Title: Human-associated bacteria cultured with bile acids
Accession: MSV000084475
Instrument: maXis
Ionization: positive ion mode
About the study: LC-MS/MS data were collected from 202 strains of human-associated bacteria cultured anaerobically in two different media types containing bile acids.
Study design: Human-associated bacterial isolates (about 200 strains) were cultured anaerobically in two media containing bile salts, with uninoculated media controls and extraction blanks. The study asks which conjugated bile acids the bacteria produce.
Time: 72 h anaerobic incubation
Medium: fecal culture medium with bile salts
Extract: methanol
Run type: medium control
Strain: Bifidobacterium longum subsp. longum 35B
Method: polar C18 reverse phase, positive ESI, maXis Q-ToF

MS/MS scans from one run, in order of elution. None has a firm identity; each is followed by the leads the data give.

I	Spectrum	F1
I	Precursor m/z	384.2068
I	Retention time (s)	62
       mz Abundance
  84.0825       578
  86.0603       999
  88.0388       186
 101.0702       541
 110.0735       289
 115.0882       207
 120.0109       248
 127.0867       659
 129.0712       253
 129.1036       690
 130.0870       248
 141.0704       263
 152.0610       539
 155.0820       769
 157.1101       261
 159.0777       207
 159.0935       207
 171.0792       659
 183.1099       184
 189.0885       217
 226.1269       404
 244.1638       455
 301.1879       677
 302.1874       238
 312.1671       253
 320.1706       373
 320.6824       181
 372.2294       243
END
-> Small ions: 141.0704 C11H9+, 130.0870 C6H12NO2+, 101.0702 C4H9N2O+, 88.0388 C3H6NO2+, 86.0603 C4H8NO+. No formula scored well. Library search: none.

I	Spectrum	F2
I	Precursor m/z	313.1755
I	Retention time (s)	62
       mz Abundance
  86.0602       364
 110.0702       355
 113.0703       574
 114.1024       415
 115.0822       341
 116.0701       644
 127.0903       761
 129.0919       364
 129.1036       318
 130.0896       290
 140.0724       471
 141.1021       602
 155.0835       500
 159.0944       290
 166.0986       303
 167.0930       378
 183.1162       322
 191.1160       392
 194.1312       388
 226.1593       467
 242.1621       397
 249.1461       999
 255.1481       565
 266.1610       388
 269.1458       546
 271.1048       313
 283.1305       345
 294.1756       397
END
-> Small ions: 129.0919 C7H13O2+, 116.0701 C5H10NO2+, 113.0703 C5H9N2O+, 86.0602 C4H8NO+. No formula scored well. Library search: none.

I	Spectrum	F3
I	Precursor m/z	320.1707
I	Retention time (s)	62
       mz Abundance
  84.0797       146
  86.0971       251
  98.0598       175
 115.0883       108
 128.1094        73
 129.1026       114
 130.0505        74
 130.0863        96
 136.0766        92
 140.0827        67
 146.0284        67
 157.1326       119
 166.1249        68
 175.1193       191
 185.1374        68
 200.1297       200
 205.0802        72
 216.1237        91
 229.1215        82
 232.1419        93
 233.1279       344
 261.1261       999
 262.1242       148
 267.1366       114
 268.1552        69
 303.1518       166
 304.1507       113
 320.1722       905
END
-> Best ion formula, uncertain: C15H22N5O3+. This scan alone may not settle the call.

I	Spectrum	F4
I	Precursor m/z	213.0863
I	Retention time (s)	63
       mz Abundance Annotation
  84.0420        30
  84.0807        84 C5H10N+
  84.9591        48
  87.0427        32
  91.0604        29
  96.0427        58
  97.0774        51
  98.0611        31
 100.0957        40
 102.9714        28
 103.0551        27
 114.0956        30
 116.0701       143 C5H10NO2+ (loss of C4H3NO2)
 125.0719       999 C6H9N2O+ (loss of C3H4O3)
 126.0717        74
 127.0937        40
 128.0696        29
 135.0730        28
 153.0675       114
 155.1544        46
 164.0851        28
 166.0966        41
 167.1171        30
 179.0338        30
 186.1284        28
 195.0790       245
 197.1083        31
 205.9246        32
END
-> C9H13N2O4+; most likely C9H12N2O4 as [M+H]+. No structure assigned. Likely class: Carboxylic acids and derivatives. This scan alone may not settle the call. Confidence 0.90.
Chance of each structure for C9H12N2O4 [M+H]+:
- 0.47 O=C(O)CC1NC(=O)C2CCCN2C1=O
- 0.53 something else

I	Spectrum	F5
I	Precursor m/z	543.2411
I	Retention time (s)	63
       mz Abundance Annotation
 112.0498       110 C4H6N3O+
 127.0857        87 C6H11N2O+
 129.1019        97 C6H13N2O+
 136.0618        63 C5H6N5+
 143.0862        83 C11H11+
 144.0656        92 C6H10NO3+
 152.0560       154
 155.0822       120 C7H11N2O2+
 171.0747       104 C5H9N5O2+•
 173.0950        72
 183.0787        76
 187.1086       999 C8H15N2O3+
 189.1137        68
 216.1363        73
 226.1295        68
 244.1308       321
 268.1342       115 C17H18NO2+
 279.9857        69
 328.1824        67 C10H26N5O7+
 344.6718        64
 357.1791       653
 358.1773        99 C19H24N3O4+
 414.1862        94 C18H28N3O8+
 436.1089        67
 437.6673        73
 525.2421        88
 541.2640        94
 543.2432       193 C22H35N6O10+ (precursor)
END
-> C22H35N6O10+; most likely C22H34N6O10 as [M+H]+. No structure assigned. This scan alone may not settle the call. Confidence 0.87.

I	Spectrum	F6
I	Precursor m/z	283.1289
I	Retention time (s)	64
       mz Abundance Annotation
  84.0470        90
  84.0798       201 C5H10N+
  97.0401        82 C4H5N2O+
 102.0554       131 C4H8NO2+
 110.0596        75 C6H8NO+
 120.0820       182
 123.0434       178 C7H7O2+
 127.0871       118 C6H11N2O+
 130.0495       124 C5H8NO3+
 132.0175       134
 134.0276       109
 134.0598        77 C8H8NO+
 135.0315       203 C7H5NO2+•
 136.0753       357 C8H10NO+
 136.9518        75
 152.0567       999
 152.1477       140
 165.0543       268 C9H9O3+
 174.0921        99 C11H12NO+
 180.0712       123
 182.0813       208 C9H12NO3+
 190.0982        91
 195.0894        80
 196.9209        88
 199.1181        98
 202.0992       138
 233.0981        79
 253.0970        98
END
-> C13H19N2O5+; most likely C13H18N2O5 as [M+H]+. No structure assigned. This scan alone may not settle the call. Confidence 0.74.
Chance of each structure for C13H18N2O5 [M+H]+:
- 0.17 Thr-Tyr, CC(O)C(N)C(=O)NC(Cc1ccc(O)cc1)C(=O)O
- 0.03 tyrosylthreonine, CC(O)C(NC(=O)C(N)Cc1ccc(O)cc1)C(=O)O
- 0.80 something else

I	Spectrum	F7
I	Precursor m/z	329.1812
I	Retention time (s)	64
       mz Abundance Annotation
  84.0437       147 C4H6NO+
  84.0808       579 C5H10N+
  86.0610       234 C4H8NO+
  96.0673       134
 110.0721       435 C5H8N3+
 112.0501       175 C4H6N3O+
 115.0868       188 C5H11N2O+
 119.0352       142 C5H3N4+
 126.0532       139 C4H6N4O+•
 127.0885       999
 128.0929       198
 129.1028       425 C6H13N2O+
 133.1008       232 C10H13+
 155.0813       677 C7H11N2O2+
 156.0867       242
 157.1061       301
 166.1114       136
 169.1346       237
 171.0817       188
 186.1240       229 C8H16N3O2+
 198.0608       147
 219.8868       185
 220.7524       147
 226.1589       273
 239.0811       203
 254.1224       136
 254.1484       155 C12H20N3O3+ (loss of C2H5NO2)
 259.0419       147
END
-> Best ion formula, uncertain: C14H25N4O5+. This scan alone may not settle the call. Confidence 0.83.

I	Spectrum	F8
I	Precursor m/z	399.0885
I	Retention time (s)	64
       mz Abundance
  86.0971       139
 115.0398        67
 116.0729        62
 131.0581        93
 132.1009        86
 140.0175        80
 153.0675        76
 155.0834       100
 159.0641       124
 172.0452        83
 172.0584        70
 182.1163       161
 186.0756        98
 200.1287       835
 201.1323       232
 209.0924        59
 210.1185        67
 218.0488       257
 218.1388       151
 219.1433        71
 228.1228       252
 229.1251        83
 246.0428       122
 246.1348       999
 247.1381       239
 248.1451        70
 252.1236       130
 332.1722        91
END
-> Small ions: 115.0398 C5H7O3+, 86.0971 C5H12N+. No formula scored well. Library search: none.
